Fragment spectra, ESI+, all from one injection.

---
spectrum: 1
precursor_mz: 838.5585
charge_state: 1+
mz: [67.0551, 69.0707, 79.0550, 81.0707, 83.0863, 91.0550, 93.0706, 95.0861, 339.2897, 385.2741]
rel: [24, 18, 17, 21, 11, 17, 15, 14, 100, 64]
ann: ["C5H7+", "C5H9+", "C6H7+", "C6H9+", "C6H11+", "C7H7+", "C7H9+", "C7H11+", null, "C18H42O6P+"]
Call: Ion formula C46H81NO10P+; adduct and structure open. Estimated probability 0.98. Retention 4.2 min. CE 40.

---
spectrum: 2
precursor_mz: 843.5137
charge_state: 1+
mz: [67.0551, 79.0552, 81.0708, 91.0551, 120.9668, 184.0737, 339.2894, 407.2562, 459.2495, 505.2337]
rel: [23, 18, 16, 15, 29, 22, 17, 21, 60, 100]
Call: Ion formula C46H77NaO10P+; adduct and structure open. This ion alone may not settle the call. Retention 4.2 min. CE 40.

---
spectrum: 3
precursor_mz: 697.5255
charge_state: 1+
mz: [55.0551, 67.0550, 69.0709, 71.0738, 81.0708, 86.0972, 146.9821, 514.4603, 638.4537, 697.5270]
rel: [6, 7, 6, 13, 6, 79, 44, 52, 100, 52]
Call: Ion formula probably C37H75N2NaO6P+. Retention 4.2 min. CE 40.

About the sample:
Species: Homo sapiens
Mass spectrometer: Thermo Q Exactive HF hybrid Orbitrap
This injection: time: 4 days; treatment: mock infection (DMEM only); strain: A549; material: A549 cells
Data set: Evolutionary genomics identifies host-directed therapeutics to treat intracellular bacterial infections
